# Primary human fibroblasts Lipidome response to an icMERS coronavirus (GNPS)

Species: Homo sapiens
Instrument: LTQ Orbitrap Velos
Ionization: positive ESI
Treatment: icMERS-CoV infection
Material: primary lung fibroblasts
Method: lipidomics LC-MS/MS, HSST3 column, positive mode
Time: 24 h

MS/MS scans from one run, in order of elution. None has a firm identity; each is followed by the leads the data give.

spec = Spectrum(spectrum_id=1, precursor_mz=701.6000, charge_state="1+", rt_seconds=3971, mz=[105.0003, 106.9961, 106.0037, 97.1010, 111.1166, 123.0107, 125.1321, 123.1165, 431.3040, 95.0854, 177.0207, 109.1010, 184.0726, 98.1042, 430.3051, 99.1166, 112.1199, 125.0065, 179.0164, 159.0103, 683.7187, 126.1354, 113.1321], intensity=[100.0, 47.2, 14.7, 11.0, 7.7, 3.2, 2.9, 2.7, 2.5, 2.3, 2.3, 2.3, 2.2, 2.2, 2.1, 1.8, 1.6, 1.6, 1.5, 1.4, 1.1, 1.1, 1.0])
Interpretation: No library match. No formula scored well. Small ions: 111.1166 C8H15+, 97.1010 C7H13+.

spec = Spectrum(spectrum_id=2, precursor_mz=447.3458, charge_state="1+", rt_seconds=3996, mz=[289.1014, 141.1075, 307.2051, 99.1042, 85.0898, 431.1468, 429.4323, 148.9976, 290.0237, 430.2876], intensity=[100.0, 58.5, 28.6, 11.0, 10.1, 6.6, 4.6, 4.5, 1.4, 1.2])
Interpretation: Best ion formula, uncertain: C28H47O4+. This scan alone may not settle the call. Some main peaks are unassigned, so the spectrum may be mixed.

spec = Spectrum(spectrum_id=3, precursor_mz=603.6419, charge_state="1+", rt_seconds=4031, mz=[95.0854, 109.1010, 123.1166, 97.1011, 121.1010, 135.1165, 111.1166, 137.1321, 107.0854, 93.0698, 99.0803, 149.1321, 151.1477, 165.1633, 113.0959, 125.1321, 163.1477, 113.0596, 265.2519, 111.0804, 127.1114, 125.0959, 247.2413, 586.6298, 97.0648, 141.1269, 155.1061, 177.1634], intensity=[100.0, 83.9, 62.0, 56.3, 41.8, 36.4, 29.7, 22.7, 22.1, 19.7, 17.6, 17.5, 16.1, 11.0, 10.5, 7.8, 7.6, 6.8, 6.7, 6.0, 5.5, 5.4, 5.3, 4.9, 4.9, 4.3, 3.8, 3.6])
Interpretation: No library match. Formula candidates: C42H83O+, score 0.73. Top candidate: [M+H]+ of C42H82O. Under C42H83O+: peaks explained: 265.2519 C18H33O+, 247.2413 C18H31+, 165.1633 C12H21+, 163.1477 C12H19+, 151.1477 C11H19+, 149.1321 C11H17+, 141.1269 C9H17O+, 137.1321 C10H17+, 135.1165 C10H15+, 127.1114 C8H15O+, 125.1321 C9H17+, 125.0959 C8H13O+, 123.1166 C9H15+, 121.1010 C9H13+, 113.0959 C7H13O+, 111.1166 C8H15+, 111.0804 C7H11O+, 109.1010 C8H13+, 107.0854 C8H11+, 99.0803 C6H11O+, 97.1011 C7H13+, 97.0648 C6H9O+, 95.0854 C7H11+, 93.0698 C7H9+.

spec = Spectrum(spectrum_id=4, precursor_mz=788.6146, charge_state="1+", rt_seconds=4041, mz=[184.0384, 770.8550, 603.6538, 771.7675, 769.8667, 521.5051, 543.5495, 647.6945, 185.0279, 517.5693, 495.5022, 728.8324, 476.4864, 524.5607, 392.3649, 560.7128, 531.5972, 753.9150, 504.4771, 752.9103, 448.5132, 519.5590, 756.9587, 532.6344, 547.6462, 727.8409], intensity=[100.0, 18.5, 15.6, 11.5, 9.4, 7.6, 5.1, 5.1, 3.6, 3.2, 2.8, 2.5, 2.2, 1.9, 1.9, 1.8, 1.7, 1.7, 1.6, 1.4, 1.4, 1.3, 1.3, 1.2, 1.1, 1.1], annotation=["C11H6NO2+", "", "", "", "", "", "C38H71O+", "", "", "", "", "", "", "", "", "", "", "", "", "", "", "", "", "", "", ""])
Interpretation: A weak lead: PC 36:1, C44H86NO8P, [M+H]+.

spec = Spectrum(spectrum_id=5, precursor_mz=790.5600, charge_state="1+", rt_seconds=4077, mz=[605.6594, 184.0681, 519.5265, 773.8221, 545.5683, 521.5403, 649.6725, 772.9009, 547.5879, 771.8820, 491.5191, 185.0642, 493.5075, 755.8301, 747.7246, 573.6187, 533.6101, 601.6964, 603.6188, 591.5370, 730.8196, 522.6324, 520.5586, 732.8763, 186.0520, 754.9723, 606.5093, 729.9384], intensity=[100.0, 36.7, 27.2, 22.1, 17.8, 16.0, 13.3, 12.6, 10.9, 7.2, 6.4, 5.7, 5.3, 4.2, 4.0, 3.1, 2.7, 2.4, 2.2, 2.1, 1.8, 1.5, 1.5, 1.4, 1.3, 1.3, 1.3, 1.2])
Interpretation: Best ion formula, uncertain: C42H81NO10P+.

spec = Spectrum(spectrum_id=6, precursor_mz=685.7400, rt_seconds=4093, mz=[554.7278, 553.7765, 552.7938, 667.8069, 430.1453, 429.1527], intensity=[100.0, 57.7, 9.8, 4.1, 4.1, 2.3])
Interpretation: Reads as inorganic or metal-containing ion. This scan alone may not settle the call.

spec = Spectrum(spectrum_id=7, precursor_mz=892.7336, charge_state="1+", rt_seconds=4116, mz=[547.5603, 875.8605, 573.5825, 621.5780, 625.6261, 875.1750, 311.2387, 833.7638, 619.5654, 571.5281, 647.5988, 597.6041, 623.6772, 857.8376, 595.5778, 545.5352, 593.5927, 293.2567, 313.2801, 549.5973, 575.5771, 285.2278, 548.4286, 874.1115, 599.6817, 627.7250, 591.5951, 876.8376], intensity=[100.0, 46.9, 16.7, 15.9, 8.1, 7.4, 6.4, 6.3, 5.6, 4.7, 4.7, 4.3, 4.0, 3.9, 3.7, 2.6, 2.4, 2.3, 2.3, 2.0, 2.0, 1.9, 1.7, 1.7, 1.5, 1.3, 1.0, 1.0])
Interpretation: Best ion formula, uncertain: C57H98NO6+. Some main peaks are unassigned, so the spectrum may be mixed.

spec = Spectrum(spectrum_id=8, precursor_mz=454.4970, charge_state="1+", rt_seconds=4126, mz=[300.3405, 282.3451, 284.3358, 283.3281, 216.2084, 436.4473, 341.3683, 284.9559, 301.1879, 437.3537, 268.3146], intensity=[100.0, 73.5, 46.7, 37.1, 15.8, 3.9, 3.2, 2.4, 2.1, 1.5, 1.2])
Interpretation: Composition C30H64NO+; not identified further. This scan alone may not settle the call. Some main peaks are unassigned, so the spectrum may be mixed.

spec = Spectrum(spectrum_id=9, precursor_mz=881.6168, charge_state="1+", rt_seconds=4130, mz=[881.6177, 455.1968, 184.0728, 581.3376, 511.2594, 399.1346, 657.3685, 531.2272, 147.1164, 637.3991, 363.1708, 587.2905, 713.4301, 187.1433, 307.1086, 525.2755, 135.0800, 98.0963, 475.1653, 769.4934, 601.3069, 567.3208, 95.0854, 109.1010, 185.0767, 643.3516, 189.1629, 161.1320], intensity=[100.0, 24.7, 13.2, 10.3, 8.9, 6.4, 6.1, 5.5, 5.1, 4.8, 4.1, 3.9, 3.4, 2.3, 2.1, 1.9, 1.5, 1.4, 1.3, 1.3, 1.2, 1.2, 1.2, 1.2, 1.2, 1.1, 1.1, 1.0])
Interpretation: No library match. No formula scored well. Small ions: 147.1164 C11H15+, 98.0963 C6H12N+.

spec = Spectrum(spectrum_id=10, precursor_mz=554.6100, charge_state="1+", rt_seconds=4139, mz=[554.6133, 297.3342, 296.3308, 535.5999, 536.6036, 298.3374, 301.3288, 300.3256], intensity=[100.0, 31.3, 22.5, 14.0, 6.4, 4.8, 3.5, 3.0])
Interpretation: Reads as inorganic or metal-containing ion. This scan alone may not settle the call.

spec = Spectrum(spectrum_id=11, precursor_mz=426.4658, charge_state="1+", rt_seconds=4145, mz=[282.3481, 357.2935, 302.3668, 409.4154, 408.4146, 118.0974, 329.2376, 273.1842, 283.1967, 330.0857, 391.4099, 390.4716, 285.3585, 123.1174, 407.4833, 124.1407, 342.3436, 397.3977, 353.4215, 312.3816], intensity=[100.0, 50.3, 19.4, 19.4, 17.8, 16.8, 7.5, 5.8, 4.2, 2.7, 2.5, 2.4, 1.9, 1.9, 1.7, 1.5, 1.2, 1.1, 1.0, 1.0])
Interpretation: Composition C28H60NO+; not identified further. This scan alone may not settle the call. Some main peaks are unassigned, so the spectrum may be mixed.

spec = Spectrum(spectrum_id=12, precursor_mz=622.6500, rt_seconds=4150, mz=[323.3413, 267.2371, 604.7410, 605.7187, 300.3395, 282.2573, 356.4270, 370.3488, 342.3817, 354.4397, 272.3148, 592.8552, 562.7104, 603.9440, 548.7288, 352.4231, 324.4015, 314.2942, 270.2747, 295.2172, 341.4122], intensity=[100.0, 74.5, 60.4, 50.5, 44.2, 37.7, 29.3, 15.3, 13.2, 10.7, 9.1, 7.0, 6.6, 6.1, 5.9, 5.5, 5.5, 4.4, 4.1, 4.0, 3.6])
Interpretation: Best ion formula, uncertain: C41H84NO2+. This scan alone may not settle the call.

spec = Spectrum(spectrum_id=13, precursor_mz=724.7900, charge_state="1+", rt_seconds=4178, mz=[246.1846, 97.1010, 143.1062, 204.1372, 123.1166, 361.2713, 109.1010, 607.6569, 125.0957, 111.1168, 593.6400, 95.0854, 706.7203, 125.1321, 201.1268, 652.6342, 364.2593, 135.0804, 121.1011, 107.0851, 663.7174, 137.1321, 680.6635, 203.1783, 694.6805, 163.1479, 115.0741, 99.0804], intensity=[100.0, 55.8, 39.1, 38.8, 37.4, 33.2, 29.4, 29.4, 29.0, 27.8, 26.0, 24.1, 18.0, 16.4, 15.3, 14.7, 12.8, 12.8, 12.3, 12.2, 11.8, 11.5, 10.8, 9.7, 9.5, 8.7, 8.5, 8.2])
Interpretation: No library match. No formula scored well. Small ions: 163.1479 C12H19+, 137.1321 C10H17+, 125.1321 C9H17+, 123.1166 C9H15+, 121.1011 C9H13+, 111.1168 C8H15+, 109.1010 C8H13+, 107.0851 C8H11+, 97.1010 C7H13+, 95.0854 C7H11+.

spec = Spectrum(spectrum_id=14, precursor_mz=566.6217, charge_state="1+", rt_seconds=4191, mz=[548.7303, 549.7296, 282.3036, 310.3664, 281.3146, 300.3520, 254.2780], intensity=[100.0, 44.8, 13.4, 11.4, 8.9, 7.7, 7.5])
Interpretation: Best ion formula, uncertain: C38H80NO+. This scan alone may not settle the call.

spec = Spectrum(spectrum_id=15, precursor_mz=782.7202, charge_state="1+", rt_seconds=4197, mz=[509.5263, 537.5560, 523.5571, 551.5668, 495.5404, 723.6040, 565.5853, 764.8805, 510.2501, 481.4849, 538.2350, 763.8982, 726.7288, 184.0463, 524.5002, 725.7202, 765.8082, 599.7041, 722.9208], intensity=[100.0, 93.5, 92.1, 16.2, 15.1, 8.8, 7.9, 6.8, 4.1, 3.6, 3.0, 2.8, 2.8, 2.3, 2.2, 1.4, 1.3, 1.3, 1.2], annotation=["C34H69O2+", "C36H73O2+", "", "", "", "", "", "", "", "", "", "", "", "", "", "", "", "", ""])
Interpretation: Best ion formula, uncertain: C48H96NO6+.
